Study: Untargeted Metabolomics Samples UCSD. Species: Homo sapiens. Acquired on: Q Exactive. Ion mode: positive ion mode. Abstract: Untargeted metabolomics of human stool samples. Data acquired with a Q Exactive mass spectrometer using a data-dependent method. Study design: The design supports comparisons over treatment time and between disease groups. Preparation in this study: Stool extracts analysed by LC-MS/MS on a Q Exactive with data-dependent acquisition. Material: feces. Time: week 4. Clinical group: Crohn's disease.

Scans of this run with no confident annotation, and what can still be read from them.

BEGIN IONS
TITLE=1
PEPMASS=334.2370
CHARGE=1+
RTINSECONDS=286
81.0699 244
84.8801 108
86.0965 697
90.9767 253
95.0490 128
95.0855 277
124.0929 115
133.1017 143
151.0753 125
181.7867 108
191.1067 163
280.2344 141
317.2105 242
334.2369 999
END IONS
Best ion formula, uncertain: C20H32NO3+. Confidence 0.82.
Peak assignments: 334.2369: C20H32NO3+ (precursor) | 317.2105: C20H29O3+ loss of NH3 | 191.1067: C12H15O2+ | 151.0753: C9H11O2+ | 133.1017: C10H13+ | 95.0855: C7H11+ | 95.0490: C6H7O+ | 86.0965: C5H12N+ | 81.0699: C6H9+

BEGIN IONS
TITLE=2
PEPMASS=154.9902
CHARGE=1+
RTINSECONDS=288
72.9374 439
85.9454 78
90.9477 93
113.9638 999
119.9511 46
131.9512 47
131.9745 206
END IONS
Likely inorganic or metal-containing ion. Confidence 0.80.

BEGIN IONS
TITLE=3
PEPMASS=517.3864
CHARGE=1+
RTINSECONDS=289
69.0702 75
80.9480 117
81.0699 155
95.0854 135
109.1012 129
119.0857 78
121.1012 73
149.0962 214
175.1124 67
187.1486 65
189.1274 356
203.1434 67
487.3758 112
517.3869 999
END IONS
Neutral losses: CH2O to 487.3758. Small ions: 149.0962 C10H13O+, 121.1012 C9H13+, 119.0857 C9H11+, 109.1012 C8H13+, 95.0854 C7H11+, 81.0699 C6H9+, 69.0702 C5H9+. Candidate ion formulas, none certain: C30H54NaO5+ (score 0.11, explains 86%). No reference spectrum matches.

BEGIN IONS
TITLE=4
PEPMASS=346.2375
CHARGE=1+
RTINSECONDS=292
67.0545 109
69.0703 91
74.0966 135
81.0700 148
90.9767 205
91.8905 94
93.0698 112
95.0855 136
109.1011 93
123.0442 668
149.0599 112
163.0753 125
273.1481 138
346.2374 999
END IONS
Likely formula C21H31NO3 ([M+H]+, ion C21H32NO3+). Confidence 0.76.
Peak assignments: 346.2374: C21H32NO3+ (precursor) | 273.1481: C17H21O3+ loss of C4H11N | 163.0753: C10H11O2+ | 149.0599: C9H9O2+ | 123.0442: C7H7O2+ | 109.1011: C8H13+ | 95.0855: C7H11+ | 93.0698: C7H9+ | 81.0700: C6H9+ | 74.0966: C4H12N+ | 69.0703: C5H9+ | 67.0545: C5H7+
Possible structures for C21H31NO3 [M+H]+ (probability): CC(C)CNC(=O)C=CC=CCCCCCCc1ccc(O)c(O)c1 (in silico) 0.12 | none of these 0.88

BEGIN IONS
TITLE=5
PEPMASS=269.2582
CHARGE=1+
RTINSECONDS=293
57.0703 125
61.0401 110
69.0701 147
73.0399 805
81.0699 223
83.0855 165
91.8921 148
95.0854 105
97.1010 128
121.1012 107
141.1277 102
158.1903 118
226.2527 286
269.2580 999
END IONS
Likely formula C16H32N2O ([M+H]+, ion C16H33N2O+). Confidence 0.77.
Peak assignments: 269.2580: C16H33N2O+ (precursor) | 226.2527: C15H32N+ loss of HNCO | 158.1903: C10H24N+ | 141.1277: C9H17O+ | 121.1012: C9H13+ | 97.1010: C7H13+ | 95.0854: C7H11+ | 83.0855: C6H11+ | 81.0699: C6H9+ | 73.0399: C2H5N2O+ | 69.0701: C5H9+ | 57.0703: C4H9+

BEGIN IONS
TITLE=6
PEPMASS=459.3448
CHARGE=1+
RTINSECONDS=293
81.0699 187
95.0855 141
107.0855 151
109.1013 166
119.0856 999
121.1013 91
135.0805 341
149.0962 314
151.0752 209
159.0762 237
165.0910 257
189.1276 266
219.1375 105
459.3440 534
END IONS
Likely formula C27H48O4 ([M+Na]+, ion C27H48NaO4+). Another ion of the same compound would help confirm this. Confidence 0.89.
Peak assignments: 459.3440: C27H48NaO4+ (precursor) | 219.1375: C14H19O2+ | 189.1276: C13H17O+ | 165.0910: C10H13O2+ | 151.0752: C9H11O2+ | 149.0962: C10H13O+ | 135.0805: C9H11O+ | 121.1013: C9H13+ | 119.0856: C9H11+ | 109.1013: C8H13+ | 107.0855: C8H11+ | 95.0855: C7H11+ | 81.0699: C6H9+

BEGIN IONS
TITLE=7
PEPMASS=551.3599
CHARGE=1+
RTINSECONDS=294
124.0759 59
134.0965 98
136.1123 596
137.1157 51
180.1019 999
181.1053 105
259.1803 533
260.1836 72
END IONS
Small ions: 136.1123 C9H14N+, 134.0965 C9H12N+, 124.0759 C7H10NO+. No formula scored well. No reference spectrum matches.

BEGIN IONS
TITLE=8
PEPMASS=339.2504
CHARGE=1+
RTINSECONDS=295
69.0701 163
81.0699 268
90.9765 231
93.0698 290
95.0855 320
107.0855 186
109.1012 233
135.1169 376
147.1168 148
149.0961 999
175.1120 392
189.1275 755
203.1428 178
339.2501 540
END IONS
[M+Na]+ of C18H36O4; a weak lead is 9,10-Dihydroxystearic acid, CCCCCCCCC(O)C(O)CCCCCCCC(=O)O or something close to it. A better scan would help confirm this. Confidence 0.53.
Peak assignments: 339.2501: C18H36NaO4+ (precursor) | 149.0961: C10H13O+ | 147.1168: C11H15+ | 135.1169: C10H15+ | 109.1012: C8H13+ | 107.0855: C8H11+ | 95.0855: C7H11+ | 93.0698: C7H9+ | 81.0699: C6H9+ | 69.0701: C5H9+

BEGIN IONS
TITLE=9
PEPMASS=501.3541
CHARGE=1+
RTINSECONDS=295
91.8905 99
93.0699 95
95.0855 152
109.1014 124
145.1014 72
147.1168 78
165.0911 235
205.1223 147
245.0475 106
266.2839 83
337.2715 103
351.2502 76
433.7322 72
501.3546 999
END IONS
Likely formula C29H50O5 ([M+Na]+, ion C29H50NaO5+). Likely class: Prenol lipids. Another ion of the same compound would help confirm this. Confidence 0.87.
Peak assignments: 501.3546: C29H50NaO5+ (precursor) | 351.2502: C19H36NaO4+ | 337.2715: C19H38NaO3+ | 205.1223: C13H17O2+ | 165.0911: C10H13O2+ | 147.1168: C11H15+ | 145.1014: C11H13+ | 109.1014: C8H13+ | 95.0855: C7H11+ | 93.0699: C7H9+

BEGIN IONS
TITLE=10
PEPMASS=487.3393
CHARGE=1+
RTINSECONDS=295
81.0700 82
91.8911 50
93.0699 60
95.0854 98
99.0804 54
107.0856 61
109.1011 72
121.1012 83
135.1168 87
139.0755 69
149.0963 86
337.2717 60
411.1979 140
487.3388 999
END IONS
Small ions: 149.0963 C10H13O+, 139.0755 C8H11O2+, 135.1168 C10H15+, 121.1012 C9H13+, 109.1011 C8H13+, 107.0856 C8H11+, 99.0804 C6H11O+, 95.0854 C7H11+, 93.0699 C7H9+, 81.0700 C6H9+. No formula scored well. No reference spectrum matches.

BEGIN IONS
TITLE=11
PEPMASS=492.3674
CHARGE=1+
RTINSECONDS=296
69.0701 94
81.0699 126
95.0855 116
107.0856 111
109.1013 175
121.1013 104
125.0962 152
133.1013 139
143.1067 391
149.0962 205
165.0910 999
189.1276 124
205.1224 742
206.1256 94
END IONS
Best ion formula, uncertain: C29H50NO5+. Confidence 0.87.
Peak assignments: 205.1224: C13H17O2+ | 189.1276: C13H17O+ | 165.0910: C10H13O2+ | 149.0962: C10H13O+ | 143.1067: C8H15O2+ | 133.1013: C10H13+ | 125.0962: C8H13O+ | 121.1013: C9H13+ | 109.1013: C8H13+ | 107.0856: C8H11+ | 95.0855: C7H11+ | 81.0699: C6H9+ | 69.0701: C5H9+

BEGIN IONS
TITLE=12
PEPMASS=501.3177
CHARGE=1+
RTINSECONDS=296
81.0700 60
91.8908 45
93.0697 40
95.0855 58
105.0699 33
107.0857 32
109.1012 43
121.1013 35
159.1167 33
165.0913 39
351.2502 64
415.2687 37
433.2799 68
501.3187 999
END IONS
Likely formula C28H46O6 ([M+Na]+, ion C28H46NaO6+). Another ion of the same compound would help confirm this. Confidence 0.75.
Peak assignments: 501.3187: C28H46NaO6+ (precursor) | 351.2502: C19H36NaO4+ | 165.0913: C10H13O2+ | 159.1167: C12H15+ | 121.1013: C9H13+ | 109.1012: C8H13+ | 107.0857: C8H11+ | 105.0699: C8H9+ | 95.0855: C7H11+ | 93.0697: C7H9+ | 81.0700: C6H9+

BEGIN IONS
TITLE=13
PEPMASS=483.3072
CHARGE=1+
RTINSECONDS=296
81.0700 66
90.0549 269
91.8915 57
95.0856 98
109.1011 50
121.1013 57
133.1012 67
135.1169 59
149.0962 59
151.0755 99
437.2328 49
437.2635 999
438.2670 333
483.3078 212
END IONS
Best ion formula, uncertain: C28H44NaO5+. A better scan would help confirm this.

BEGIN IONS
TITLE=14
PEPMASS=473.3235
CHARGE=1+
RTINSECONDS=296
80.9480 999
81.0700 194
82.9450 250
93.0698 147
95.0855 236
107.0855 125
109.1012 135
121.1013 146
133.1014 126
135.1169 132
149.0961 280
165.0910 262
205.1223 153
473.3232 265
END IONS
Ion formula C27H46NaO5+; adduct and structure open. Likely class: Steroids and steroid derivatives. Another ion of the same compound would help confirm this. Confidence 0.96.
Peak assignments: 473.3232: C27H46NaO5+ (precursor) | 205.1223: C13H17O2+ | 165.0910: C10H13O2+ | 149.0961: C10H13O+ | 135.1169: C10H15+ | 133.1014: C10H13+ | 121.1013: C9H13+ | 109.1012: C8H13+ | 107.0855: C8H11+ | 95.0855: C7H11+ | 93.0698: C7H9+ | 81.0700: C6H9+

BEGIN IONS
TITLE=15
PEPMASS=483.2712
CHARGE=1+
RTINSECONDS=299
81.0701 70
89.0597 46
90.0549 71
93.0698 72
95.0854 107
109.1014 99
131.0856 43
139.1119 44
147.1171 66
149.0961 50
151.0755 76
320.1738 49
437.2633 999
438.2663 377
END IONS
Small ions: 151.0755 C9H11O2+, 147.1171 C11H15+, 109.1014 C8H13+, 95.0854 C7H11+, 93.0698 C7H9+, 90.0549 C3H8NO2+, 81.0701 C6H9+. No formula scored well. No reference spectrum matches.

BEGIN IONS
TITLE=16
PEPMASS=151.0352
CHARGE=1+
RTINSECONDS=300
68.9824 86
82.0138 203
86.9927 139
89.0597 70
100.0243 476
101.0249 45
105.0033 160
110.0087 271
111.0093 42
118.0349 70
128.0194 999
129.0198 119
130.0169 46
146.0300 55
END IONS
Probably not a sample metabolite as such: magnesium adduct ion, MgC5H7N2O2+. Confidence 0.79.

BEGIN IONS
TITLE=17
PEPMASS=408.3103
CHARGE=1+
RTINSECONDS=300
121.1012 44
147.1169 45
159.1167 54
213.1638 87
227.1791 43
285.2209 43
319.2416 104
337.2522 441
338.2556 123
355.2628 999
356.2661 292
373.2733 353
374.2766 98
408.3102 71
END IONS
[M+NH4]+ of C24H38O4; a weak lead is 7alpha-hydroxy-3-oxo-5beta-cholan-24-oate, CC(CCC(=O)O)C1CCC2C3C(O)CC4CC(=O)CCC4(C)C3CCC12C or something close to it. Likely class: Steroids and steroid derivatives. Confidence 0.68.
Peak assignments: 408.3102: C24H42NO4+ (precursor) | 373.2733: C24H37O3+ loss of H2O + NH3 | 355.2628: C24H35O2+ loss of 2 H2O + NH3 | 337.2522: C24H33O+ loss of H9NO3 | 319.2416: C24H31+ loss of H11NO4 | 213.1638: C16H21+ | 159.1167: C12H15+ | 147.1169: C11H15+ | 121.1012: C9H13+
Possible structures for C24H38O4 [M+NH4]+ (probability): Apocholic acid, CC(CCC(=O)O)C1CCC2=C3CCC4CC(O)CCC4(C)C3CC(O)C21C 0.30 | 7alpha-hydroxy-3-oxo-5beta-cholan-24-oate, CC(CCC(=O)O)C1CCC2C3C(O)CC4CC(=O)CCC4(C)C3CCC12C 0.12 | none of these 0.58

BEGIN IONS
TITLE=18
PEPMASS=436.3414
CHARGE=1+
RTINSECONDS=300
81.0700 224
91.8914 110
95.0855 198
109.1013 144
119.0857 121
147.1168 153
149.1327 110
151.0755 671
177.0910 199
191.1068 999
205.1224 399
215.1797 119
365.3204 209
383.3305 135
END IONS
Best ion formula, uncertain: C26H46NO4+. A better scan would help confirm this. Confidence 0.74.
Peak assignments: 215.1797: C16H23+ | 205.1224: C13H17O2+ | 191.1068: C12H15O2+ | 177.0910: C11H13O2+ | 151.0755: C9H11O2+ | 149.1327: C11H17+ | 147.1168: C11H15+ | 119.0857: C9H11+ | 109.1013: C8H13+ | 95.0855: C7H11+ | 81.0700: C6H9+

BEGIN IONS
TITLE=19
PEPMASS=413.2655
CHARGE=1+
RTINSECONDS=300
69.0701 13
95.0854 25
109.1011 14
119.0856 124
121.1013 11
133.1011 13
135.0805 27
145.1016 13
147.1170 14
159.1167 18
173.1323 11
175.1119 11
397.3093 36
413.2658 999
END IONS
Best ion formula, uncertain: C24H38NaO4+. Confidence 0.81.
Peak assignments: 413.2658: C24H38NaO4+ (precursor) | 175.1119: C12H15O+ | 173.1323: C13H17+ | 159.1167: C12H15+ | 147.1170: C11H15+ | 145.1016: C11H13+ | 135.0805: C9H11O+ | 133.1011: C10H13+ | 121.1013: C9H13+ | 119.0856: C9H11+ | 109.1011: C8H13+ | 95.0854: C7H11+ | 69.0701: C5H9+
Possible structures for C24H38O4 [M+Na]+ (probability): Apocholic acid, CC(CCC(=O)O)C1CCC2=C3CCC4CC(O)CCC4(C)C3CC(O)C21C 0.21 | 7alpha-hydroxy-3-oxo-5beta-cholan-24-oate, CC(CCC(=O)O)C1CCC2C3C(O)CC4CC(=O)CCC4(C)C3CCC12C 0.18 | CC(CCC(=O)O)C1CCC2C3CC(=O)C4CC(O)CCC4(C)C3CCC12C 0.13 | 3beta-Hydroxy-11-oxo-5beta-cholan-24-oic Acid, CC(CCC(=O)O)C1CCC2C3CCC4CC(O)CCC4(C)C3C(=O)CC12C 0.05 | none of these 0.43

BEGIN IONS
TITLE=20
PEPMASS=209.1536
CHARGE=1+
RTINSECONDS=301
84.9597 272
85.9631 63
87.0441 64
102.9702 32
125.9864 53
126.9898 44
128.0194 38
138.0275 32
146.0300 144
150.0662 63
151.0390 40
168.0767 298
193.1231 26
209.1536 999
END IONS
Small ions: 87.0441 C4H7O2+. No formula scored well. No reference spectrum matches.

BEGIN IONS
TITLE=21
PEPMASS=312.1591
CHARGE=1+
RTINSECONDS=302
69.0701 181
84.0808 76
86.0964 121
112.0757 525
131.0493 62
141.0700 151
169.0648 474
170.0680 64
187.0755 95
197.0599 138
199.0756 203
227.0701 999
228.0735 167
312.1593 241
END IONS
[M+H]+ of C19H21NO3, probably Piperettine, O=C(C=CC=CC=Cc1ccc2c(c1)OCO2)N1CCCCC1. Likely class: Benzodioxoles. Confidence 0.72.
Peak assignments: 312.1593: C19H22NO3+ (precursor) | 227.0701: C14H11O3+ from *C(=O)C=CC=CC=Cc1ccc2c(c1)OCO2 | 199.0756: C13H11O2+ from *C=CC=CC=Cc1ccc2c(c1)OCO2 | 197.0599: C13H9O2+ | 187.0755: C12H11O2+ | 169.0648: C12H9O+ | 141.0700: C11H9+ | 131.0493: C9H7O+ | 112.0757: C6H10NO+ from *C(=O)N1CCCCC1 | 86.0964: C5H12N+ from *N1CCCCC1 | 84.0808: C5H10N+ tetrahydropyridinium (piperidine type) | 69.0701: C5H9+
Possible structures for C19H21NO3 [M+H]+ (probability): Piperettine, O=C(C=CC=CC=Cc1ccc2c(c1)OCO2)N1CCCCC1 0.72 | none of these 0.28

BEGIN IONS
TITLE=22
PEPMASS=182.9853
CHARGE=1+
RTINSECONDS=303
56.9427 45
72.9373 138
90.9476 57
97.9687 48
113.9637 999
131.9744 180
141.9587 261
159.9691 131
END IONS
Likely inorganic or metal-containing ion. Confidence 0.80.

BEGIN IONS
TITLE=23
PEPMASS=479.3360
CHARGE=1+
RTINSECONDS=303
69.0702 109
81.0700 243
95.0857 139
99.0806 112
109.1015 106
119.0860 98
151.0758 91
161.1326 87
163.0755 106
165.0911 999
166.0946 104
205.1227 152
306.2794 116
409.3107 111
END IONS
Likely formula C28H46O6 ([M+H]+, ion C28H47O6+). Confidence 0.78.
Peak assignments: 205.1227: C13H17O2+ | 165.0911: C10H13O2+ | 163.0755: C10H11O2+ | 161.1326: C12H17+ | 151.0758: C9H11O2+ | 119.0860: C9H11+ | 109.1015: C8H13+ | 99.0806: C6H11O+ | 95.0857: C7H11+ | 81.0700: C6H9+ | 69.0702: C5H9+

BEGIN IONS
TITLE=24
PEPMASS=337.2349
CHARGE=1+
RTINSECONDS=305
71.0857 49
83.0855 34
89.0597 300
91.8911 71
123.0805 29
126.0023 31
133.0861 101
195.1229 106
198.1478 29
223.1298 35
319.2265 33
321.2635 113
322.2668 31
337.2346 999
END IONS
Likely formula C18H34O4 ([M+Na]+, ion C18H34NaO4+). Another ion of the same compound would help confirm this. Confidence 0.81.
Peak assignments: 337.2346: C18H34NaO4+ (precursor) | 223.1298: C11H20NaO3+ | 123.0805: C8H11O+ | 83.0855: C6H11+ | 71.0857: C5H11+

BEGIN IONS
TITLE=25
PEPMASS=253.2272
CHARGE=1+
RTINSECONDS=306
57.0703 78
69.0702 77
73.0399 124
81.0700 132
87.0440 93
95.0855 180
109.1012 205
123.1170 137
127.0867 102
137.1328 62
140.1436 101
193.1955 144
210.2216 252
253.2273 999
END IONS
Best ion formula, uncertain: C15H29N2O+. Confidence 0.88.
Peak assignments: 253.2273: C15H29N2O+ (precursor) | 210.2216: C14H28N+ loss of HNCO | 193.1955: C14H25+ loss of CH4N2O | 140.1436: C9H18N+ | 137.1328: C10H17+ | 127.0867: C6H11N2O+ | 123.1170: C9H15+ | 109.1012: C8H13+ | 95.0855: C7H11+ | 81.0700: C6H9+ | 73.0399: C2H5N2O+ | 69.0702: C5H9+ | 57.0703: C4H9+

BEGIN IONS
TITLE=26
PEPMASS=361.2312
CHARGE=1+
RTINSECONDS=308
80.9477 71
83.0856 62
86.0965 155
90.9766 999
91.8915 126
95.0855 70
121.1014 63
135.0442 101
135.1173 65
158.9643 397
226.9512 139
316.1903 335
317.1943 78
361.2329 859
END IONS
Small ions: 135.1173 C10H15+, 121.1014 C9H13+, 95.0855 C7H11+, 86.0965 C5H12N+, 83.0856 C6H11+. Often a marker: 86.0965 (leucine or isoleucine immonium); isomers are possible. No formula scored well. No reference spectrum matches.

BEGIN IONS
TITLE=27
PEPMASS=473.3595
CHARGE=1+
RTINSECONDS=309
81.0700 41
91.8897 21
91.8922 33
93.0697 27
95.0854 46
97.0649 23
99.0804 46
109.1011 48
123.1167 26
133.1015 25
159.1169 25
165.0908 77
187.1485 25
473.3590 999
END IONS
Small ions: 159.1169 C12H15+, 133.1015 C10H13+, 123.1167 C9H15+, 109.1011 C8H13+, 99.0804 C6H11O+, 97.0649 C6H9O+, 95.0854 C7H11+, 93.0697 C7H9+, 81.0700 C6H9+. Candidate ion formulas, none certain: C28H50NaO4+ (score 0.09, explains 86%). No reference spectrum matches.

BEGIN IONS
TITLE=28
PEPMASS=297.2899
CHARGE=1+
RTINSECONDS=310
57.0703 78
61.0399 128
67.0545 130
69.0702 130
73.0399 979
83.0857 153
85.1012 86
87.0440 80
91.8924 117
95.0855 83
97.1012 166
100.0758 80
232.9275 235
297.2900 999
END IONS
[M+H]+ of C18H36N2O; a weak lead is [(Z)-heptadec-8-enyl]urea, CCCCCCCCC=CCCCCCCCNC(N)=O or something close to it. Confidence 0.63.
Peak assignments: 297.2900: C18H37N2O+ (precursor) | 100.0758: C5H10NO+ | 97.1012: C7H13+ | 95.0855: C7H11+ | 85.1012: C6H13+ | 83.0857: C6H11+ | 73.0399: C2H5N2O+ | 69.0702: C5H9+ | 67.0545: C5H7+ | 57.0703: C4H9+
Possible structures for C18H36N2O [M+H]+ (probability): [(Z)-heptadec-8-enyl]urea, CCCCCCCCC=CCCCCCCCNC(N)=O 0.63 | none of these 0.37

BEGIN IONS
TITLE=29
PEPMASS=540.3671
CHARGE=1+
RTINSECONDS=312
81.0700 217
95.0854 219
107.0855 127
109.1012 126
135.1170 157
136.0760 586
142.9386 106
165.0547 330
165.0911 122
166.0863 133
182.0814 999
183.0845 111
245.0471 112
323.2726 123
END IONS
[M+H]+ of C33H49NO5; a weak lead is tyrosinolithocholic acid, CC(CCC(=O)NC(Cc1ccc(O)cc1)C(=O)O)C1CCC2C3CCC4CC(O)CCC4(C)C3CCC12C or something close to it. Likely class: Steroids and steroid derivatives. Confidence 0.52.
Peak assignments: 323.2726: C24H35+ | 182.0814: C9H12NO3+ | 166.0863: C9H12NO2+ | 165.0911: C10H13O2+ | 165.0547: C9H9O3+ | 136.0760: C8H10NO+ | 135.1170: C10H15+ | 109.1012: C8H13+ | 107.0855: C8H11+ | 95.0854: C7H11+ | 81.0700: C6H9+
Possible structures for C33H49NO5 [M+H]+ (probability): tyrosinolithocholic acid, CC(CCC(=O)NC(Cc1ccc(O)cc1)C(=O)O)C1CCC2C3CCC4CC(O)CCC4(C)C3CCC12C 0.31 | CC(CCC(=O)NC(Cc1ccc(O)cc1)C(=O)O)C1CCC2C3C(O)CC4CCCCC4(C)C3CCC12C (in silico) 0.04 | none of these 0.65
